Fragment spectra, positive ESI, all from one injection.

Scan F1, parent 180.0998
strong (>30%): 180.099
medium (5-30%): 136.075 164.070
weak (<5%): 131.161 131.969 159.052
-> Tentative composition C8H15NNaO2+. This scan alone may not settle the call. Retention time: 135 s.

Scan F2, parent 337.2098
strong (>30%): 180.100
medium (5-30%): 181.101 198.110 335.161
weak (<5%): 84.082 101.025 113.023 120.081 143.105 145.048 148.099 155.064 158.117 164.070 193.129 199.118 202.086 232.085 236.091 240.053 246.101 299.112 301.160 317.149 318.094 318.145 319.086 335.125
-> Tentative composition C16H30N2NaO4+. (p = 0.60). Retention time: 135 s.
Peaks:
- m/z 198.110 C8H17NNaO3+
- m/z 180.100 C8H15NNaO2+
- m/z 145.048 C6H9O4+
- m/z 120.081 C8H10N+

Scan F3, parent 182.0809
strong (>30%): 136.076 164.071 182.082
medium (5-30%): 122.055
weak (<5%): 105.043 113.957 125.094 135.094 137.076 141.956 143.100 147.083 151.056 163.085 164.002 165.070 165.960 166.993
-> Likely formula C9H11NO3 ([M+H]+, ion C9H12NO3+). This scan alone may not settle the call. (p = 0.84). Retention time: 136 s.
Peaks:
- m/z 182.082 C9H12NO3+ (precursor)
- m/z 164.071 C9H10NO2+ (loss of H2O)
- m/z 136.076 C8H10NO+ (loss of CH2O2)

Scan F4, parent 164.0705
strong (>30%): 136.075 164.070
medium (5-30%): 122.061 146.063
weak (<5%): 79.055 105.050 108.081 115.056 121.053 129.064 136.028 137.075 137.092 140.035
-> Likely formula C9H9NO2 ([M+H]+, ion C9H10NO2+). This scan alone may not settle the call. (p = 0.83). Retention time: 136 s.
Peaks:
- m/z 164.070 C9H10NO2+ (precursor)
- m/z 136.075 C8H10NO+ (loss of CO)

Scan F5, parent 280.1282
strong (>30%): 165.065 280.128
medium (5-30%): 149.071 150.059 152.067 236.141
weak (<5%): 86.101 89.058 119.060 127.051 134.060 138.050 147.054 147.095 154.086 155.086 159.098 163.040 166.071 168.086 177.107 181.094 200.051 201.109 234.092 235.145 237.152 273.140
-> Composition C13H18N3O4+; not identified further. This scan alone may not settle the call. (p = 0.91). Retention time: 138 s.
Chance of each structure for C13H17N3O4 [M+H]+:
- Cc1ncc(CO)c(C=NN2CCCC2C(=O)O)c1O (in silico): 10%
- something else: 90%
Peaks:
- m/z 280.128 C13H18N3O4+ (precursor)
- m/z 165.065 C8H9N2O2+
- m/z 155.086 C12H11+
- m/z 154.086 C8H12NO2+
- m/z 152.067 C3H10N3O4+
- m/z 149.071 C8H9N2O+
- m/z 147.054 C8H7N2O+
- m/z 134.060 C8H8NO+
- m/z 127.051 C5H7N2O2+
- m/z 119.060 C7H7N2+

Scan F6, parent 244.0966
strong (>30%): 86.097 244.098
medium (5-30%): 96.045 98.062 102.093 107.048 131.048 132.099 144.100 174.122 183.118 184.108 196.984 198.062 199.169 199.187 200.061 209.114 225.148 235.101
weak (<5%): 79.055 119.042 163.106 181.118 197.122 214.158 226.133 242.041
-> Composition C14H14NO3+; not identified further. This scan alone may not settle the call. Retention time: 138 s.

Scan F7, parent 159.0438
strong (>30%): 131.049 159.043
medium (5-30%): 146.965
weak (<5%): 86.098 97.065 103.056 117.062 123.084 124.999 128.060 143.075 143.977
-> Likely formula C10H6O2 ([M+H]+, ion C10H7O2+). (p = 0.87). Retention time: 142 s.
Chance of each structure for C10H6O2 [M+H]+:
- 1,4-Naphthoquinone, O=C1C=CC(=O)c2ccccc21: 44%
- 1,2-Naphthoquinone, O=C1C=Cc2ccccc2C1=O: 26%
- azulene-2,6-dione, O=C1C=c2ccc(=O)ccc2=C1: 4%
- something else: 26%
Peaks:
- m/z 159.043 C10H7O2+ (precursor)
- m/z 131.049 C9H7O+ (loss of CO)

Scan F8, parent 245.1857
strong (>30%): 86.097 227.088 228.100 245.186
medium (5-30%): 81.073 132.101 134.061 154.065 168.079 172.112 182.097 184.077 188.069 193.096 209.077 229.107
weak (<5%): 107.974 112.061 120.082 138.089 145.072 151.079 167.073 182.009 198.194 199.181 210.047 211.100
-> Likely formula C12H24N2O3 ([M+H]+, ion C12H25N2O3+). Retention time: 142 s.

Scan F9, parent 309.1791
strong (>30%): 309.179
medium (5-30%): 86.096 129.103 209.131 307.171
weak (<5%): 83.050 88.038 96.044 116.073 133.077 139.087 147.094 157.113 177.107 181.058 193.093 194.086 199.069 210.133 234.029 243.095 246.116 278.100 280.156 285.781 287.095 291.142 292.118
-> Tentative composition C14H26N2NaO4+. This scan alone may not settle the call. Retention time: 143 s.

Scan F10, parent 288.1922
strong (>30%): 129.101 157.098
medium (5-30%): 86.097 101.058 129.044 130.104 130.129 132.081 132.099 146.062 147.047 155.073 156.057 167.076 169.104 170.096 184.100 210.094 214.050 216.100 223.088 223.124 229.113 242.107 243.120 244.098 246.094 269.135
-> Tentative composition C13H26N3O4+. This scan alone may not settle the call. (p = 0.73). Retention time: 143 s.
Chance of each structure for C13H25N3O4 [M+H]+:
- Leu-Gly-Val, CC(C)CC(N)C(=O)NCC(=O)NC(C(=O)O)C(C)C: 9%
- Gly-Ile-Val, CCC(C)C(NC(=O)CN)C(=O)NC(C(=O)O)C(C)C: 7%
- Gly-Leu-Val, CC(C)CC(NC(=O)CN)C(=O)NC(C(=O)O)C(C)C: 7%
- Gly-Val-Leu, CC(C)CC(NC(=O)C(NC(=O)CN)C(C)C)C(=O)O: 3%
- something else: 74%
Peaks:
- m/z 170.096 C12H12N+
- m/z 157.098 C7H13N2O2+
- m/z 155.073 C11H9N+•
- m/z 132.081 C9H10N+
- m/z 129.101 C6H13N2O+
- m/z 129.044 C8H5N2+
- m/z 86.097 C5H12N+

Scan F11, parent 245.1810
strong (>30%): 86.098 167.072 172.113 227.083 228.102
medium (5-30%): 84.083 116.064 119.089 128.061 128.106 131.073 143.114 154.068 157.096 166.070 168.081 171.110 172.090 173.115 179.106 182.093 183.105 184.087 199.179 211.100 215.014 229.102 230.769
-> No annotation. Retention time: 143 s.

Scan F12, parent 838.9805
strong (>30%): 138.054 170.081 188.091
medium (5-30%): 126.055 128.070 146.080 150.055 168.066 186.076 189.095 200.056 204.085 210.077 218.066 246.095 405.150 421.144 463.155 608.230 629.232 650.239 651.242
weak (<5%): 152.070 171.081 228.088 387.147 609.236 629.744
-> By mass alone: 168.066 C8H10NO3+, 146.080 C6H12NO3+, 128.070 C6H10NO2+, 126.055 C6H8NO2+. Retention time: 145 s.

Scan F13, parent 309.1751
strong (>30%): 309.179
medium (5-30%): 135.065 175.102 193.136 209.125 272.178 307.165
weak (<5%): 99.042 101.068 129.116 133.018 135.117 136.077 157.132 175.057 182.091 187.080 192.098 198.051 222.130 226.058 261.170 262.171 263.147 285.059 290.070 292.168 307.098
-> No confident match or formula. Retention time: 145 s.

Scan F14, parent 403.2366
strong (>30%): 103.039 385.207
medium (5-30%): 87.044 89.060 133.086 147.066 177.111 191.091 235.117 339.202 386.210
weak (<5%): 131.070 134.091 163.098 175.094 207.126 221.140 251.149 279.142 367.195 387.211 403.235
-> Likely magnesium adduct ion: MgC14H36N4O6Na+. (p = 0.73). Retention time: 149 s.

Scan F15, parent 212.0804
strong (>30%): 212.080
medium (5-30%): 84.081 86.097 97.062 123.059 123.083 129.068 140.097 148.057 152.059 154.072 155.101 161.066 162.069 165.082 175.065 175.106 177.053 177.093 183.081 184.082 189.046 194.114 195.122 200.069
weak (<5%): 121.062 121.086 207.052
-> Losses from the precursor: C2H4O2 to 152.059. By mass alone: 121.086 C5H13O3+. Retention time: 150 s.

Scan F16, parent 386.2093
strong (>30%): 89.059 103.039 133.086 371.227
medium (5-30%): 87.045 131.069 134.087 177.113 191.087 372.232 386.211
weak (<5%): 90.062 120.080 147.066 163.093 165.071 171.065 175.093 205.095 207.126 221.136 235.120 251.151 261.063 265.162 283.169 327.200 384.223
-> Likely magnesium adduct ion: MgC13H34N2O9+. (p = 0.74). Retention time: 151 s.

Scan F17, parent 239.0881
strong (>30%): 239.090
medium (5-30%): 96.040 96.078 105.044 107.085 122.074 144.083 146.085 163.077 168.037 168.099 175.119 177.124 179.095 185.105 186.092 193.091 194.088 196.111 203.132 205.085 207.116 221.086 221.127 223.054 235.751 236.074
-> By mass alone: 107.085 C8H11+, 105.044 C6H5N2+. Retention time: 152 s.

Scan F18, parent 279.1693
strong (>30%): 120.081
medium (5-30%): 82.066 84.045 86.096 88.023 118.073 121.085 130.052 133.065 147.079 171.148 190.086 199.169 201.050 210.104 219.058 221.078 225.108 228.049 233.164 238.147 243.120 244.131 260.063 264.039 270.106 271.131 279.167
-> Tentatively Phenylalanylisoleucine, CCC(C)C(NC(=O)C(N)Cc1ccccc1)C(=O)O or a related isomer (C15H22N2O3, [M+H]+). Likely class: Carboxylic acids and derivatives. (p = 0.58). Retention time: 153 s.
Peaks:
- m/z 279.167 C15H23N2O3+ (precursor)
- m/z 233.164 C14H21N2O+ (loss of CH2O2)
- m/z 190.086 C11H12NO2+ (loss of C4H11NO)
- m/z 171.148 C9H19N2O+
- m/z 133.065 C9H9O+
- m/z 120.081 C8H10N+
- m/z 86.096 C5H12N+
- m/z 84.045 C4H6NO+
- m/z 82.066 C5H8N+

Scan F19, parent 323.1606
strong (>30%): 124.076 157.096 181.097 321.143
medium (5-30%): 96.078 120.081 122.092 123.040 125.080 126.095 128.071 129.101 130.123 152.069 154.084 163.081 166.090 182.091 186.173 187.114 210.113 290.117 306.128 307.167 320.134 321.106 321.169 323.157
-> Tentative composition C16H23N2O5+. This scan alone may not settle the call. Retention time: 153 s.

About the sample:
Sample origin: Homo sapiens
Mass spectrometer: maXis impact HD
Sample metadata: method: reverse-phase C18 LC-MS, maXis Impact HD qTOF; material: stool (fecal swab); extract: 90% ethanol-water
Title: American Gut Phase 1 - Metabolomics
Tags: human, stool, fecal, metabolome
